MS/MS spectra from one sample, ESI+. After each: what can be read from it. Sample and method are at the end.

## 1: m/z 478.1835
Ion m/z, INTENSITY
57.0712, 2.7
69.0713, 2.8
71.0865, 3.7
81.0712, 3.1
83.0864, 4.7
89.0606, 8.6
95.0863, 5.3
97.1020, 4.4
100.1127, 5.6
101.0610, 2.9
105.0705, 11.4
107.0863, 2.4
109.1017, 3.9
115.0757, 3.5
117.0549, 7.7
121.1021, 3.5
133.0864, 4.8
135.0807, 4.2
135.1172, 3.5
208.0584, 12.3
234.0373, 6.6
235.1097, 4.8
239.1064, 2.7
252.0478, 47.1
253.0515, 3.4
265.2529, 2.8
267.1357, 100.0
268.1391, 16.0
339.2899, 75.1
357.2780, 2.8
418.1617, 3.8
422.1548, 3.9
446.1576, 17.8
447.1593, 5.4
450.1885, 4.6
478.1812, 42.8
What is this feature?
Precursor loses CH4O to 446.1576. Fragments with one fitting formula: 117.0549 C5H9O3+, 105.0705 C8H9+, 100.1127 C6H14N+, 95.0863 C7H11+, 89.0606 C4H9O2+. Elutes at 12.7 min.

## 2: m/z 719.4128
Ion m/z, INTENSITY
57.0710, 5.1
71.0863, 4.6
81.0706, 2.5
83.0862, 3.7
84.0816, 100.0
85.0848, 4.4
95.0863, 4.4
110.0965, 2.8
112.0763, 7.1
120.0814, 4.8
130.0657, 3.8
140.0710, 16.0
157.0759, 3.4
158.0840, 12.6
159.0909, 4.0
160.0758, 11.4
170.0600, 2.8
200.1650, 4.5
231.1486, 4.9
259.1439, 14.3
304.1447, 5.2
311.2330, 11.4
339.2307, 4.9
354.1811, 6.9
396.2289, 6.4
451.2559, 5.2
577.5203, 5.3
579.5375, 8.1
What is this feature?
Best ion formula, uncertain: C39H55N6O7+. Estimated probability 0.54. Elutes at 12.7 min.
Peak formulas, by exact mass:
57.0710 C4H9+
71.0863 C5H11+
84.0816 C5H10N+
95.0863 C7H11+
112.0763 C6H10NO+
120.0814 C8H10N+
140.0710 C7H10NO2+
158.0840 C10H10N2+•
160.0758 C10H10NO+
200.1650 C11H22NO2+
304.1447 C19H18N3O+
311.2330 C17H31N2O3+
396.2289 C23H30N3O3+
451.2559 C22H35N4O6+

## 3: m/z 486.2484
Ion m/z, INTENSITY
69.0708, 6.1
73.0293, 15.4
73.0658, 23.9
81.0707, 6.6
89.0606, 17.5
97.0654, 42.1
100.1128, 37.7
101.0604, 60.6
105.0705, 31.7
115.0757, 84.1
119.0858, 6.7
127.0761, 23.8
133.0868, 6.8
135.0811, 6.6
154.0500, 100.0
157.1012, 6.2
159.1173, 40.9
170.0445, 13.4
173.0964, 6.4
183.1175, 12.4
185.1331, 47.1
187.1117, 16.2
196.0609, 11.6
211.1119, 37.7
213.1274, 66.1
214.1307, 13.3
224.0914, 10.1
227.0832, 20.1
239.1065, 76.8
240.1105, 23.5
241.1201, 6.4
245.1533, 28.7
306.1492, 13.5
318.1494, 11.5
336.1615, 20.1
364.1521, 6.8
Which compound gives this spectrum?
Likely formula C27H35NO7 ([M+H]+, ion C27H36NO7+). Estimated probability 0.77. Elutes at 12.7 min.
Peak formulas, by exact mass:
69.0708 C5H9+
73.0293 C3H5O2+
73.0658 C4H9O+
81.0707 C6H9+
97.0654 C6H9O+
100.1128 C6H14N+
101.0604 C5H9O2+
105.0705 C8H9+
115.0757 C6H11O2+
119.0858 C9H11+
127.0761 C7H11O2+
135.0811 C9H11O+
154.0500 C7H8NO3+
157.1012 C12H13+
159.1173 C12H15+
170.0445 C7H8NO4+
173.0964 C12H13O+
183.1175 C14H15+
185.1331 C14H17+
187.1117 C13H15O+
196.0609 C9H10NO4+
211.1119 C15H15O+
213.1274 C15H17O+
224.0914 C11H14NO4+
239.1065 C16H15O2+
245.1533 C16H21O2+
306.1492 C20H20NO2+
336.1615 C21H22NO3+

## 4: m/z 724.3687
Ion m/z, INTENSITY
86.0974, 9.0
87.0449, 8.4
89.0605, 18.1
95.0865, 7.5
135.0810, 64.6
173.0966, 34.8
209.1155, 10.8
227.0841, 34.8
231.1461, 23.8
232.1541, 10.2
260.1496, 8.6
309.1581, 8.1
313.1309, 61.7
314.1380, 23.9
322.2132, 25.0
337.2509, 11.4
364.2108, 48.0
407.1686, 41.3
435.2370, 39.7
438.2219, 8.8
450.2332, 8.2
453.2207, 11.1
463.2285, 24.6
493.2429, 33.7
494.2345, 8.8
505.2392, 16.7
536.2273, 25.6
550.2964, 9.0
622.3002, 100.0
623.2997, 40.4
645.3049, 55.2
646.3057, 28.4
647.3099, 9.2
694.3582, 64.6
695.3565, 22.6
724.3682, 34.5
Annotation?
Precursor loses CH2O to 694.3582. Fragments with one fitting formula: 95.0865 C7H11+, 89.0605 C4H9O2+, 87.0449 C4H7O2+, 86.0974 C5H12N+. Often a marker: 89.0605 (polyethylene glycol unit); isomers are possible. Elutes at 12.7 min.

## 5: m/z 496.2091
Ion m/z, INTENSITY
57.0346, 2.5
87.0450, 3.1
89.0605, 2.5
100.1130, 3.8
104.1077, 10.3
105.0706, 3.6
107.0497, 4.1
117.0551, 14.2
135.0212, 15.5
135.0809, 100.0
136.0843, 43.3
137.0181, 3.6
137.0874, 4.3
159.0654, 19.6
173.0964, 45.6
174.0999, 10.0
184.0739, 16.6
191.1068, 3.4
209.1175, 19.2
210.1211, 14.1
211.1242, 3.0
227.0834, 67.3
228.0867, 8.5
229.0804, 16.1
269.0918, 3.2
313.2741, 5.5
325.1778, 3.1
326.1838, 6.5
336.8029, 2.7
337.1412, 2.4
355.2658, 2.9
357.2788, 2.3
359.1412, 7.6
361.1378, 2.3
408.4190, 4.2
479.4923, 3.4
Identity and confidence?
Tentatively CC(=O)OCC(COc1ccc(C(C)(C)c2ccc(OCC(O)CCl)cc2)cc1)OC(C)=O or a related isomer (C25H31ClO7, [M+NH4]+). Likely class: Benzene and substituted derivatives. Estimated probability 0.52. Elutes at 12.7 min.
Peak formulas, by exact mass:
107.0497 C7H7O+
117.0551 C5H9O3+
135.0212 C5H8ClO2+
135.0809 C9H11O+
159.0654 C7H11O4+
173.0964 C12H13O+
184.0739 C6H15ClNO3+
209.1175 C12H17O3+
227.0834 C12H16ClO2+
359.1412 C21H24ClO3+
Possible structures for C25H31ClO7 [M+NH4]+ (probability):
CC(=O)OCC(COc1ccc(C(C)(C)c2ccc(OCC(O)CCl)cc2)cc1)OC(C)=O: 39%
CC(=O)OCC(O)COc1ccc(C(C)(C)c2ccc(OCC(CCl)OC(C)=O)cc2)cc1 (in silico): 3%
not listed: 58%

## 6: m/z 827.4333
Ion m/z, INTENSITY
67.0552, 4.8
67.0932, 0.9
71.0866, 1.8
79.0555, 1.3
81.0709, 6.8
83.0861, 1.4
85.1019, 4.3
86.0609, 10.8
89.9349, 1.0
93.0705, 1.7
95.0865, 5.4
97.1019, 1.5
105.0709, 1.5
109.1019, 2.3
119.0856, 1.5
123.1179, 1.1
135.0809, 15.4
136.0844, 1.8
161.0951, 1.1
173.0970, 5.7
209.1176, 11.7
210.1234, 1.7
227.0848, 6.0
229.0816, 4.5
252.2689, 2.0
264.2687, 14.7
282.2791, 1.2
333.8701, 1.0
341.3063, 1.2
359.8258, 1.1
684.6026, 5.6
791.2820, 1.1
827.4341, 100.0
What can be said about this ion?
Fragments with one fitting formula: 123.1179 C9H15+, 119.0856 C9H11+, 109.1019 C8H13+, 105.0709 C8H9+, 97.1019 C7H13+, 95.0865 C7H11+, 93.0705 C7H9+, 86.0609 C4H8NO+, 85.1019 C6H13+, 83.0861 C6H11+, 81.0709 C6H9+, 71.0866 C5H11+, 67.0552 C5H7+. Elutes at 12.7 min.

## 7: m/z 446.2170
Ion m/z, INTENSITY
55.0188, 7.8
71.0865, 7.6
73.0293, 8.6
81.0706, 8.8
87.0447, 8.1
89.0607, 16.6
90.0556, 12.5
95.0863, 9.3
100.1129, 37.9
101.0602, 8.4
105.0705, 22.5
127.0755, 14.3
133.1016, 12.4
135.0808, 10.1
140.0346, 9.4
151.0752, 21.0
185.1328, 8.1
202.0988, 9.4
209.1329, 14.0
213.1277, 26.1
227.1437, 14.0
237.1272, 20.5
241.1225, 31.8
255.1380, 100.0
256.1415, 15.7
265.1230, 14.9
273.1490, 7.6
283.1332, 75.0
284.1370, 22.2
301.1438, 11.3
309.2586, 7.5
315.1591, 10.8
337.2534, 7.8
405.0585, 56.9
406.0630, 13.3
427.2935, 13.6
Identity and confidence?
Likely formula C24H31NO7 ([M+H]+, ion C24H32NO7+). Estimated probability 0.81. Elutes at 12.7 min.
Peak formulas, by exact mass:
55.0188 C3H3O+
71.0865 C5H11+
73.0293 C3H5O2+
81.0706 C6H9+
87.0447 C4H7O2+
90.0556 C3H8NO2+
95.0863 C7H11+
100.1129 C6H14N+
101.0602 C5H9O2+
105.0705 C8H9+
127.0755 C7H11O2+
133.1016 C10H13+
135.0808 C9H11O+
140.0346 C6H6NO3+
151.0752 C9H11O2+
185.1328 C14H17+
209.1329 C16H17+
213.1277 C15H17O+
227.1437 C16H19O+
237.1272 C17H17O+
241.1225 C16H17O2+
255.1380 C17H19O2+
265.1230 C18H17O2+
273.1490 C17H21O3+
283.1332 C18H19O3+
301.1438 C18H21O4+
315.1591 C19H23O4+

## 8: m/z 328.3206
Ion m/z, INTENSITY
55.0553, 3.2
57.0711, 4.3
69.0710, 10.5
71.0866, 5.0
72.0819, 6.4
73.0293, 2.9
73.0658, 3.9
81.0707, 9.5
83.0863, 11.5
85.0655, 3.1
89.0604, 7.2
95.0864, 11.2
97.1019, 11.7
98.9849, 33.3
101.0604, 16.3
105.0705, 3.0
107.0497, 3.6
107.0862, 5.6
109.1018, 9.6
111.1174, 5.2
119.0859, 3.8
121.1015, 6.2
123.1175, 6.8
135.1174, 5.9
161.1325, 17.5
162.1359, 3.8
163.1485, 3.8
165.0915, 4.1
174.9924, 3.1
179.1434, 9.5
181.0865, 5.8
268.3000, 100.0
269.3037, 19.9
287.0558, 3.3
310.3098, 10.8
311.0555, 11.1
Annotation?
Likely formula C20H41NO2 ([M+H]+, ion C20H42NO2+). Estimated probability 0.79. Elutes at 12.7 min.
Peak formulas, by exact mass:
69.0710 C5H9+
71.0866 C5H11+
72.0819 C4H10N+
81.0707 C6H9+
83.0863 C6H11+
95.0864 C7H11+
97.1019 C7H13+
101.0604 C5H9O2+
107.0862 C8H11+
109.1018 C8H13+
111.1174 C8H15+
121.1015 C9H13+
123.1175 C9H15+
135.1174 C10H15+
161.1325 C12H17+
179.1434 C12H19O+
268.3000 C18H38N+ loss of C2H4O2
310.3098 C20H40NO+ loss of H2O

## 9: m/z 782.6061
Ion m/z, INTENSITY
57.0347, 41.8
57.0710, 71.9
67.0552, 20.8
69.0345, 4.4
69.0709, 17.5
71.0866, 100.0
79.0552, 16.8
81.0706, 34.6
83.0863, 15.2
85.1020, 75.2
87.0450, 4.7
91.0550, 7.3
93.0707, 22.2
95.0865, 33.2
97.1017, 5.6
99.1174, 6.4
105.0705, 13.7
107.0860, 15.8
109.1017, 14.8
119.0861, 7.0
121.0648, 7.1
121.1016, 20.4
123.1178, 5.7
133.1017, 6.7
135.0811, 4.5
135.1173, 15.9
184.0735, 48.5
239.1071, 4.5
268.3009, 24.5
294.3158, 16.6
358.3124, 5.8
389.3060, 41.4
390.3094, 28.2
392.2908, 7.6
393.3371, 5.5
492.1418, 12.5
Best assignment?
Best ion formula, uncertain: C45H85NO7P+. Likely class: Glycerophospholipids. Estimated probability 0.78. Elutes at 12.8 min.
Peak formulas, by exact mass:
57.0347 C3H5O+
57.0710 C4H9+
67.0552 C5H7+
69.0345 C4H5O+
69.0709 C5H9+
71.0866 C5H11+
79.0552 C6H7+
81.0706 C6H9+
83.0863 C6H11+
85.1020 C6H13+
87.0450 C4H7O2+
91.0550 C7H7+
93.0707 C7H9+
95.0865 C7H11+
97.1017 C7H13+
99.1174 C7H15+
105.0705 C8H9+
107.0860 C8H11+
109.1017 C8H13+
119.0861 C9H11+
121.0648 C8H9O+
121.1016 C9H13+
123.1178 C9H15+
133.1017 C10H13+
135.0811 C9H11O+
135.1173 C10H15+
184.0735 C5H15NO4P+
239.1071 C16H15O2+
268.3009 C18H38N+
294.3158 C20H40N+
358.3124 C24H40NO+
389.3060 C25H41O3+
393.3371 C25H45O3+

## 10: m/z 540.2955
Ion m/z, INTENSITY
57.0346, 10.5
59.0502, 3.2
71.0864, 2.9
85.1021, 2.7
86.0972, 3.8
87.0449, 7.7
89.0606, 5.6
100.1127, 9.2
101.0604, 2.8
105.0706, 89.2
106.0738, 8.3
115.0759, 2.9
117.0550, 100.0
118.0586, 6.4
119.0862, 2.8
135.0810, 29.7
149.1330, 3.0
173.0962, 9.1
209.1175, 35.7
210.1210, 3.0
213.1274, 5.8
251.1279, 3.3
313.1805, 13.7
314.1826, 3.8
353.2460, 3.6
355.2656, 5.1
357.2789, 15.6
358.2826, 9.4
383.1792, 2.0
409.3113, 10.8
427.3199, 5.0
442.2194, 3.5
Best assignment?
Best ion formula, uncertain: C31H42NO7+. Estimated probability 0.59. Elutes at 12.8 min.
Peak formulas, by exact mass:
57.0346 C3H5O+
87.0449 C4H7O2+
105.0706 C8H9+
117.0550 C5H9O3+
135.0810 C9H11O+
173.0962 C12H13O+
209.1175 C12H17O3+
213.1274 C15H17O+
313.1805 C20H25O3+
355.2656 C24H35O2+
357.2789 C24H37O2+
409.3113 C28H41O2+

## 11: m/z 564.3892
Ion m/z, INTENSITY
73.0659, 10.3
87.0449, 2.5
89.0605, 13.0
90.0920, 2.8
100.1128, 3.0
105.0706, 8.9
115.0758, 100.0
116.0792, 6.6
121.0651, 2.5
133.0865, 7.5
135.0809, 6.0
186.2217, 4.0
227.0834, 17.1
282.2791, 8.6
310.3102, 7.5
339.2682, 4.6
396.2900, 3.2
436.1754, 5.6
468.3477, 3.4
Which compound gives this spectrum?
Formula candidates: C32H54NO7+ 0.69. Under C32H54NO7+: fragment formulas: 339.2682 C24H35O+, 310.3102 C20H40NO+, 282.2791 C18H36NO+, 186.2217 C12H28N+, 135.0809 C9H11O+, 115.0758 C6H11O2+, 105.0706 C8H9+, 73.0659 C4H9O+. Elutes at 12.8 min.

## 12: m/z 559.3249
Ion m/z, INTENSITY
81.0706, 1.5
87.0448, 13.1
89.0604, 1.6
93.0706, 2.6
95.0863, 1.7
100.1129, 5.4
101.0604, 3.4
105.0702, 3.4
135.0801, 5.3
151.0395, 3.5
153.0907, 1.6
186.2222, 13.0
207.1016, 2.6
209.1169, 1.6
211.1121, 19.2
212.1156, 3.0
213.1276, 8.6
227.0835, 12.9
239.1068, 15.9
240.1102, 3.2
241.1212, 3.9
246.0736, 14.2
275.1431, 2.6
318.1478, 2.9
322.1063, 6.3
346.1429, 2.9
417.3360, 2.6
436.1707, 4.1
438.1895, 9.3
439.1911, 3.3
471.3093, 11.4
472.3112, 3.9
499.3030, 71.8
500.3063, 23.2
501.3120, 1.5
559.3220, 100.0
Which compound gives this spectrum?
Likely formula C30H48O8 ([M+Na]+, ion C30H48NaO8+). This ion alone may not settle the call. Estimated probability 0.73. Elutes at 12.8 min.
Peak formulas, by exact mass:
87.0448 C4H7O2+
101.0604 C5H9O2+
105.0702 C8H9+
135.0801 C9H11O+
151.0395 C8H7O3+
211.1121 C15H15O+
213.1276 C15H17O+
239.1068 C16H15O2+
241.1212 C14H18NaO2+
246.0736 C10H14O7+•
499.3030 C28H44NaO6+ loss of C2H4O2
559.3220 precursor

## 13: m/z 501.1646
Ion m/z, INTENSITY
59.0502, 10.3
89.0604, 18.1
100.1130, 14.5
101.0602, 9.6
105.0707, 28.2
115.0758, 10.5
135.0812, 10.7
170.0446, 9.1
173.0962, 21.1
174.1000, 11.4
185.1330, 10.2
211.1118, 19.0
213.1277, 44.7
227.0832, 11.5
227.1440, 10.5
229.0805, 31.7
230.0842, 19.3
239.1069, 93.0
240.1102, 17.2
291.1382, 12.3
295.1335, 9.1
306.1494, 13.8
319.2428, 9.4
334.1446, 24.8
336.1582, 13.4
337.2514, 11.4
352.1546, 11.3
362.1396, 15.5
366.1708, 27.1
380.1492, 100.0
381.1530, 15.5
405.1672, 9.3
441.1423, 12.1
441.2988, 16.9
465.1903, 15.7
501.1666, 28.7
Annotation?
Ion formula C25H31ClNaO7+; adduct and structure open. Likely class: Benzene and substituted derivatives. This ion alone may not settle the call. Estimated probability 0.93. Elutes at 12.8 min.
Peak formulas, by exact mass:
59.0502 C3H7O+
101.0602 C5H9O2+
105.0707 C8H9+
115.0758 C6H11O2+
135.0812 C9H11O+
173.0962 C12H13O+
185.1330 C14H17+
211.1118 C15H15O+
213.1277 C15H17O+
227.1440 C16H19O+
239.1069 C16H15O2+
336.1582 C18H24O6+•
352.1546 C18H24O7+•
366.1708 C19H26O7+•
465.1903 C25H30NaO7+ loss of HCl
501.1666 precursor

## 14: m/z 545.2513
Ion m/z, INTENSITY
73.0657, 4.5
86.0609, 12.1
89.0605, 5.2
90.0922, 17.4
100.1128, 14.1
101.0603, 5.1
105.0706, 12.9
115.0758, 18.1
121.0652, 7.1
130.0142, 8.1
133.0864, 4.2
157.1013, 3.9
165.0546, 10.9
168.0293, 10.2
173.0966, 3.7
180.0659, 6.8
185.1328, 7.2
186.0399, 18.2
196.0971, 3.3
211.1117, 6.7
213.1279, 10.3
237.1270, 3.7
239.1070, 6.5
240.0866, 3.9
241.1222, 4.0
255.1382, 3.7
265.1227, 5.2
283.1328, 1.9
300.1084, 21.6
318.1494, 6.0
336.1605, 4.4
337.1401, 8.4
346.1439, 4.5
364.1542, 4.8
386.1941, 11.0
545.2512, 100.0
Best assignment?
Fragments with one fitting formula: 157.1013 C12H13+, 105.0706 C8H9+, 101.0603 C5H9O2+, 100.1128 C6H14N+, 90.0922 C4H12NO+, 89.0605 C4H9O2+, 86.0609 C4H8NO+, 73.0657 C4H9O+. Often a marker: 89.0605 (polyethylene glycol unit); isomers are possible. Elutes at 12.8 min.

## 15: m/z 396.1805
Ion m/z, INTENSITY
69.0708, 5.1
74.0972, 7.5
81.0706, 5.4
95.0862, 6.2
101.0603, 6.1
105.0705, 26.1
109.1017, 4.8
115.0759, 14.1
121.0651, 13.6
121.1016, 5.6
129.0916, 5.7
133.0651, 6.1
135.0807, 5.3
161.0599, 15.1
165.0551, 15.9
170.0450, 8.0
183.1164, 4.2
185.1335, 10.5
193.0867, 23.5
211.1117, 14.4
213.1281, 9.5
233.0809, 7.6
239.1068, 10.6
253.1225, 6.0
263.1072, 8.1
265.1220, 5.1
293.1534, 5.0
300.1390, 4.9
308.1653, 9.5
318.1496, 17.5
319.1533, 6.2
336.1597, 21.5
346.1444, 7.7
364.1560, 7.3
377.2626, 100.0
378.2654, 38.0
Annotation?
Best ion formula, uncertain: C23H26NO5+. Estimated probability 0.61. Elutes at 12.8 min.
Peak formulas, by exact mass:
69.0708 C5H9+
74.0972 C4H12N+
81.0706 C6H9+
95.0862 C7H11+
101.0603 C5H9O2+
105.0705 C8H9+
109.1017 C8H13+
115.0759 C6H11O2+
121.0651 C8H9O+
121.1016 C9H13+
129.0916 C7H13O2+
133.0651 C9H9O+
135.0807 C9H11O+
161.0599 C10H9O2+
165.0551 C9H9O3+
170.0450 C7H8NO4+
183.1164 C14H15+
185.1335 C14H17+
193.0867 C11H13O3+
211.1117 C15H15O+
213.1281 C15H17O+
233.0809 C13H13O4+
239.1068 C16H15O2+
253.1225 C17H17O2+
263.1072 C18H15O2+
265.1220 C18H17O2+
293.1534 C20H21O2+
300.1390 C21H18NO+ loss of C2H8O4
308.1653 C20H22NO2+ loss of C3H4O3
318.1496 C21H20NO2+ loss of C2H6O3
336.1597 C21H22NO3+ loss of C2H4O2
346.1444 C22H20NO3+ loss of CH6O2
364.1560 C22H22NO4+ loss of CH4O

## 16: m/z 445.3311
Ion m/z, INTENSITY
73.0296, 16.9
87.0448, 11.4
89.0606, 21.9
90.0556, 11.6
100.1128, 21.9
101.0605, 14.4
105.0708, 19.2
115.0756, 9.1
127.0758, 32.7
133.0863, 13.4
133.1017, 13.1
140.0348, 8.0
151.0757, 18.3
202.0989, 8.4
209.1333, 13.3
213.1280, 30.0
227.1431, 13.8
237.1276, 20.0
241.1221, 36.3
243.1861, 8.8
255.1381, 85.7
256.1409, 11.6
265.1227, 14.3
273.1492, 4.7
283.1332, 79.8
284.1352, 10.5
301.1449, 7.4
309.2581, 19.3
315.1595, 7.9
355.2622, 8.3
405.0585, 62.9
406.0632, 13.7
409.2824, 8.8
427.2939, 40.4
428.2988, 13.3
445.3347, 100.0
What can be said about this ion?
Fragments with one fitting formula: 140.0348 C6H6NO3+, 133.1017 C10H13+, 105.0708 C8H9+, 101.0605 C5H9O2+, 100.1128 C6H14N+, 90.0556 C3H8NO2+, 89.0606 C4H9O2+, 87.0448 C4H7O2+, 73.0296 C3H5O2+. Often a marker: 89.0606 (polyethylene glycol unit); isomers are possible. Elutes at 12.8 min.

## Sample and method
Organism: Fusarium fujikuroi
Mass spectrometer: Q Exactive
Material: culture extract
Treatment: unconditioned medium control
Medium: low-nitrogen ICI medium (6 mM NH4NO3)
Dataset: Fusarium
Repository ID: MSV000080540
